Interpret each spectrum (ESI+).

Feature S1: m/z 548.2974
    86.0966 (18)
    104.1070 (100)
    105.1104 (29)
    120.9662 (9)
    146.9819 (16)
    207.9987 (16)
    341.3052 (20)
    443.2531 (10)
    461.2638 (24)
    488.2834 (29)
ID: Tentatively the lipid LPS 18:0 (C24H48NO9P, [M+Na]+). Retention 415 s.
Assigned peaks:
86.0966 C5H12N+
104.1070 C5H14NO+
146.9819 C2H5NaO4P+
207.9987 C3H8NNaO6P+
341.3052 C21H41O3+
443.2531 C21H41NaO6P+
461.2638 C21H43NaO7P+

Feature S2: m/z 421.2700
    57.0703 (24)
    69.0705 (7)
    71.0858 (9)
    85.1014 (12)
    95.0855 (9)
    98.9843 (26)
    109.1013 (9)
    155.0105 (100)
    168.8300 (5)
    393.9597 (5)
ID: Ion formula probably C21H42O6P+. Retention 406 s.
Assigned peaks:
57.0703 C4H9+
69.0705 C5H9+
71.0858 C5H11+
85.1014 C6H13+
95.0855 C7H11+
98.9843 H4O4P+
109.1013 C8H13+
155.0105 C3H8O5P+
Ranked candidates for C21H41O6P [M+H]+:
CPA(18:0/0:0), CCCCCCCCCCCCCCCCCC(=O)OCC1COP(=O)(O)O1 (41%)
none of these (59%)

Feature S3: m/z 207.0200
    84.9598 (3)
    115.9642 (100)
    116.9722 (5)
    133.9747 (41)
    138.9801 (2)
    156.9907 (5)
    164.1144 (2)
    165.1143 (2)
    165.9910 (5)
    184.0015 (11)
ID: Reads as inorganic or metal-containing ion. A better scan would help confirm this. Retention 421 s.

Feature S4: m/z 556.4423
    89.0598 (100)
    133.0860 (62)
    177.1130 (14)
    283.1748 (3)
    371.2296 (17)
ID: Likely Octaethylene glycol monododecyl ether, CCCCCCCCCCCCOCCOCCOCCOCCOCCOCCOCCOCCO or a close isomer (C28H58O9, [M+NH4]+). Retention 416 s.
Assigned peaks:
89.0598 C4H9O2+
133.0860 C6H13O3+
177.1130 C8H17O4+
Ranked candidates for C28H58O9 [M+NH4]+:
Octaethylene glycol monododecyl ether, CCCCCCCCCCCCOCCOCCOCCOCCOCCOCCOCCOCCO (75%)
none of these (25%)

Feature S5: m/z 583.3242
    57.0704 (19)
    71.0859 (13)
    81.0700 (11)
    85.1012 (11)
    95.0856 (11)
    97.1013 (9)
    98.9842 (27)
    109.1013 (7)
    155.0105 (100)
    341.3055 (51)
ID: Likely the lipid LPI 18:0 (C27H53O12P, [M+H-H2O]+). Retention 418 s.
Assigned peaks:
57.0704 C4H9+
71.0859 C5H11+
81.0700 C6H9+
85.1012 C6H13+
95.0856 C7H11+
97.1013 C7H13+
98.9842 H4O4P+
109.1013 C8H13+
155.0105 C3H8O5P+
341.3055 C21H41O3+

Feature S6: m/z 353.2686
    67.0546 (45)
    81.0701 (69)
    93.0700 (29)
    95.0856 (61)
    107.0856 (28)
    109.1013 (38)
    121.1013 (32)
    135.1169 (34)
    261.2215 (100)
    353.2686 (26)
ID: Tentatively the lipid MG 18:3 (C21H36O4, [M+H]+). Retention 414 s.
Assigned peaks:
67.0546 C5H7+
81.0701 C6H9+
93.0700 C7H9+
95.0856 C7H11+
107.0856 C8H11+
109.1013 C8H13+
121.1013 C9H13+
135.1169 C10H15+
261.2215 C18H29O+
353.2686 C21H37O4+ precursor

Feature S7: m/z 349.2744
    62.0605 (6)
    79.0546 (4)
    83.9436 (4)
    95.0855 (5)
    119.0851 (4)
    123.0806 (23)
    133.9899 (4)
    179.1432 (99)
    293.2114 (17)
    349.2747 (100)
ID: Tentatively 12,15-Epoxy-13,14-dimethyleicosa-10,12,14-trienoic acid, CCCCCc1oc(C=CCCCCCCCCC(=O)O)c(C)c1C or a related isomer (C22H36O3, [M+H]+). Retention 418 s.
Assigned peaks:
95.0855 C7H11+
119.0851 C9H11+
123.0806 C8H11O+
179.1432 C12H19O+
293.2114 C18H29O3+
349.2747 C22H37O3+ precursor
Ranked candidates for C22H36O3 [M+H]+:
12,15-Epoxy-13,14-dimethyleicosa-10,12,14-trienoic acid, CCCCCc1oc(C=CCCCCCCCCC(=O)O)c(C)c1C (38%)
none of these (62%)

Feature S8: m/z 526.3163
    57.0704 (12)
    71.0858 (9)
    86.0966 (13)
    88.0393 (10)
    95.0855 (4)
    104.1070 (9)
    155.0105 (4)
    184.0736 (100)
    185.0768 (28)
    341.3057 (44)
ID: Tentatively the lipid LPS 18:0 (C24H48NO9P, [M+H]+). A better scan would help confirm this. Retention 401 s.
Assigned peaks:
57.0704 C4H9+
71.0858 C5H11+
86.0966 C5H12N+
88.0393 C3H6NO2+
95.0855 C7H11+
104.1070 C5H14NO+
184.0736 C5H15NO4P+
341.3057 C21H41O3+

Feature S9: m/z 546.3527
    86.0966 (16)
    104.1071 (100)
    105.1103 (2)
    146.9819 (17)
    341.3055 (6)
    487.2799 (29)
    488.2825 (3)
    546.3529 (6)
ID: Likely formula C26H54NO7P ([M+Na]+, ion C26H54NNaO7P+). Class: Glycerophospholipids. Retention 416 s.
Assigned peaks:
86.0966 C5H12N+
104.1071 C5H14NO+
146.9819 C2H5NaO4P+
341.3055 C21H41O3+
487.2799 C23H45NaO7P+
546.3529 C26H54NNaO7P+ precursor

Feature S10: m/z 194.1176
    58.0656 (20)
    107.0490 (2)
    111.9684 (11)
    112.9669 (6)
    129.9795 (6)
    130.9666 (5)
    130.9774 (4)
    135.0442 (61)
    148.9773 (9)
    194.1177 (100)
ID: Likely formula C11H16NO2 ([M]+, ion C11H16NO2+). Retention 417 s.
Assigned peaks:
58.0656 C3H8N+
135.0442 C8H7O2+
194.1177 C11H16NO2+ precursor
Ranked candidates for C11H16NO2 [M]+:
(4-carboxyphenyl)methyl-trimethylazanium, C[N+](C)(C)Cc1ccc(C(=O)O)cc1 (51%)
none of these (49%)

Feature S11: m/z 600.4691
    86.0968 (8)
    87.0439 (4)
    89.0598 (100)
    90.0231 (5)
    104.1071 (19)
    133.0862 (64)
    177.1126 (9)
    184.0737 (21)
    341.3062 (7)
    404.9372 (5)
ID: Likely Polidocanol, CCCCCCCCCCCCOCCOCCOCCOCCOCCOCCOCCOCCOCCO or a close isomer (C30H62O10, [M+NH4]+). Class: Organooxygen compounds. Retention 416 s.
Assigned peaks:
87.0439 C4H7O2+
89.0598 C4H9O2+
133.0862 C6H13O3+
177.1126 C8H17O4+
184.0737 C9H12O4+•
Ranked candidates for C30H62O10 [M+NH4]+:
Polidocanol, CCCCCCCCCCCCOCCOCCOCCOCCOCCOCCOCCOCCOCCO (85%)
none of these (15%)

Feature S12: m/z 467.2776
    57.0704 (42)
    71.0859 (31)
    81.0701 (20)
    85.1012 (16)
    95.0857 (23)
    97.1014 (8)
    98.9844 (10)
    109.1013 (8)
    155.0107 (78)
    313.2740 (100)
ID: Ion formula probably C22H44O8P+. Class: Glycerophospholipids. Retention 397 s.
Assigned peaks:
57.0704 C4H9+
71.0859 C5H11+
81.0701 C6H9+
85.1012 C6H13+
95.0857 C7H11+
97.1014 C7H13+
98.9844 H4O4P+
109.1013 C8H13+
155.0107 C3H8O5P+
313.2740 C19H37O3+

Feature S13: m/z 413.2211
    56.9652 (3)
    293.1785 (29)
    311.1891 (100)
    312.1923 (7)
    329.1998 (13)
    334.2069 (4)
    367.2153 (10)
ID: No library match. Tentative formulas, best first: C18H39O6P2+, score 0.22; C19H33N4O4S+, score 0.09. Neutral losses: CH2O2 to 367.2153. Retention 424 s.

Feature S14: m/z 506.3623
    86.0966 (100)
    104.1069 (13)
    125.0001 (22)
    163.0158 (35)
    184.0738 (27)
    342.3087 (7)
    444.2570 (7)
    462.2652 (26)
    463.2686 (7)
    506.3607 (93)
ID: Likely the lipid LPC 18:0 (C26H54NO7P, [M+H-H2O]+). Retention 409 s.
Assigned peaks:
86.0966 C5H12N+
104.1069 C5H14NO+
125.0001 C2H6O4P+
163.0158 C5H8O4P+
184.0738 C5H15NO4P+
506.3607 C26H53NO6P+ precursor

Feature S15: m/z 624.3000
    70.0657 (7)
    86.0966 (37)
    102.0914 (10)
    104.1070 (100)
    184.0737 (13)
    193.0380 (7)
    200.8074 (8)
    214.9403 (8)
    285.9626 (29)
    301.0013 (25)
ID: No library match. No formula scored well. Small ions: 104.1070 C5H14NO+, 102.0914 C5H12NO+, 86.0966 C5H12N+, 70.0657 C4H8N+. Retention 413 s.

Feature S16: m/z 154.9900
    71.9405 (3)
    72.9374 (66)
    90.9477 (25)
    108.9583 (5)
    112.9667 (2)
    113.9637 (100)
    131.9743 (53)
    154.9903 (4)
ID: Reads as inorganic or metal-containing ion. Retention 409 s.

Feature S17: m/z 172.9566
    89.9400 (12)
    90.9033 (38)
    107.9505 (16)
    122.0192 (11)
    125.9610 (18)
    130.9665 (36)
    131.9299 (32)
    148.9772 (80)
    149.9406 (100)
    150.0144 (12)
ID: Reads as inorganic or metal-containing ion. Retention 396 s.

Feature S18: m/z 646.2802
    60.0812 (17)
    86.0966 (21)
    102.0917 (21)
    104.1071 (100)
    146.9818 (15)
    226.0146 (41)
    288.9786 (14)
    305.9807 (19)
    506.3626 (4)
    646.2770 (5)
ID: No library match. No formula scored well. Small ions: 104.1071 C5H14NO+, 102.0917 C5H12NO+, 86.0966 C5H12N+, 60.0812 C3H10N+. Retention 410 s.

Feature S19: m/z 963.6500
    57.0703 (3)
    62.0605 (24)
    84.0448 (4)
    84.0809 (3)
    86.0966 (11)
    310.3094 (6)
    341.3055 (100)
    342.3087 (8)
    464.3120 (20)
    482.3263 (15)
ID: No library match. No formula scored well. Small ions: 86.0966 C5H12N+, 62.0605 C2H8NO+. Retention 408 s.

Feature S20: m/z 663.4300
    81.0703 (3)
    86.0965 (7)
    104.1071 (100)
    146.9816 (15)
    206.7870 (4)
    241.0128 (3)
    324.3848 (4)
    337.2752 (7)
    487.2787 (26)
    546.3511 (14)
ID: Ion formula probably C31H65N2NaO9P+. Another ion of the same compound would help confirm this. Retention 412 s.
Assigned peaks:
86.0965 C5H12N+
104.1071 C5H14NO+
146.9816 C2H5NaO4P+

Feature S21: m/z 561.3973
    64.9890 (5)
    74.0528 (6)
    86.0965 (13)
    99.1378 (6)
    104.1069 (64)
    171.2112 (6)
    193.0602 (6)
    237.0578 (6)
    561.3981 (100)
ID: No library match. No formula scored well. Small ions: 171.2112 C12H27+, 104.1069 C5H14NO+, 86.0965 C5H12N+. Retention 417 s.

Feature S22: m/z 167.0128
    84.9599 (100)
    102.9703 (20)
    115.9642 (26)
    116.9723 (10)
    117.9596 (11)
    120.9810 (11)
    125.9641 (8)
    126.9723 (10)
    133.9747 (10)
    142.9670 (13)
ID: Reads as inorganic or metal-containing ion. Retention 413 s.

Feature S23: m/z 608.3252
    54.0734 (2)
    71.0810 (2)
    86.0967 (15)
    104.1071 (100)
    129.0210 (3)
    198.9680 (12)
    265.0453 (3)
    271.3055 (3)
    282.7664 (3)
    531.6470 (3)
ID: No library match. No formula scored well. Small ions: 104.1071 C5H14NO+, 86.0967 C5H12N+. Retention 413 s.

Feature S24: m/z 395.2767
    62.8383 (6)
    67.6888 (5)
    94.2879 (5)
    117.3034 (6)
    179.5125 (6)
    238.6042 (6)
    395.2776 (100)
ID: The ion is C21H40NaO5+. Another ion of the same compound would help confirm this. Retention 399 s.

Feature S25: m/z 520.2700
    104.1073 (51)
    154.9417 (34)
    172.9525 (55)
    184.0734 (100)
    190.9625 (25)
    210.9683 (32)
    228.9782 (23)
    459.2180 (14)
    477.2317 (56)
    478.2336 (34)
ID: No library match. No formula scored well. Small ions: 104.1073 C5H14NO+. Retention 406 s.

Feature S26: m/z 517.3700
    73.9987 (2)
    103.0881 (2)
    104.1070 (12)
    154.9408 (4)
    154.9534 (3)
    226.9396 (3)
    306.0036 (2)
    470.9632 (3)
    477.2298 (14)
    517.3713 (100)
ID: The ion is C26H54NaO8+. Another ion of the same compound would help confirm this. Retention 417 s.

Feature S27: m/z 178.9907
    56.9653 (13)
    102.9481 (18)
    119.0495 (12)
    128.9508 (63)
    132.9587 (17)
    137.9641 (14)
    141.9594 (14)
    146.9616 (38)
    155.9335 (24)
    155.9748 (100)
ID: Reads as inorganic or metal-containing ion. Retention 398 s.

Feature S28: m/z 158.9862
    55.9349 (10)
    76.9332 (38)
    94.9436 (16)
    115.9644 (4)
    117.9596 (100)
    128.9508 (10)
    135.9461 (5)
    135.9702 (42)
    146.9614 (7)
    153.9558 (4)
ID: Reads as inorganic or metal-containing ion. Retention 404 s.

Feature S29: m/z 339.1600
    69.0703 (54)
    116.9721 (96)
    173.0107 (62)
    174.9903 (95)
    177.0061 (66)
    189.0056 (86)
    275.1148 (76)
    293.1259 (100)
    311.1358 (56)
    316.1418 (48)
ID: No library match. No formula scored well. Small ions: 69.0703 C5H9+. Retention 403 s.

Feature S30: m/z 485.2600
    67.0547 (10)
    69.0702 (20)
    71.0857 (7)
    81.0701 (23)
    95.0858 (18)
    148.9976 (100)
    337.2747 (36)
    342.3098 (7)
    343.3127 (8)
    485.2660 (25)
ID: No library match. No formula scored well. Small ions: 95.0858 C7H11+, 81.0701 C6H9+, 71.0857 C5H11+, 69.0702 C5H9+, 67.0547 C5H7+. Retention 418 s.

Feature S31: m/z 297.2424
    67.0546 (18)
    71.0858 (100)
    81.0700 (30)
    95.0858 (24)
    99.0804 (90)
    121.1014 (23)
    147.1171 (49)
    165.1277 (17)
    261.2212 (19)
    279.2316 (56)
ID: Tentatively the lipid FA 18:2;O (C18H32O3, [M+H]+). Retention 401 s.
Assigned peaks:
67.0546 C5H7+
71.0858 C5H11+
81.0700 C6H9+
95.0858 C7H11+
99.0804 C6H11O+
121.1014 C9H13+
147.1171 C11H15+
165.1277 C11H17O+
261.2212 C18H29O+
279.2316 C18H31O2+

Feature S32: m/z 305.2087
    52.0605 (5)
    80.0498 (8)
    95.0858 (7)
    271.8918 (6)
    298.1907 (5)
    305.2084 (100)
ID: The ion is C17H30NaO3+. Another ion of the same compound would help confirm this. Retention 425 s.

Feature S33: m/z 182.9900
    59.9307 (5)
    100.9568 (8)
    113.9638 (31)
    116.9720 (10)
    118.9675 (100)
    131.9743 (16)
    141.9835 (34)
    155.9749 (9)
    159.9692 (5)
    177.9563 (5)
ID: Reads as inorganic or metal-containing ion. Retention 421 s.

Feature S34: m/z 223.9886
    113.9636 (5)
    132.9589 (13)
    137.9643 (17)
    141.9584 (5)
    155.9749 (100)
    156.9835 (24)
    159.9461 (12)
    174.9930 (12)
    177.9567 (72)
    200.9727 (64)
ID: Reads as inorganic or metal-containing ion. Retention 397 s.

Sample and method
Source: Mus musculus
Instrument: Q Exactive
Study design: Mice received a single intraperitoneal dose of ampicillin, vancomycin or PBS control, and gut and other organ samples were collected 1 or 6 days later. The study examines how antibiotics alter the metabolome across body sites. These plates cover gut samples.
Run details: material: ileum; extract: methanol-water (1:1); method: reverse phase C18, positive ESI, Q Exactive
Study: ABX 3D Mouse Plates 1-16
Keywords: 3DMouse
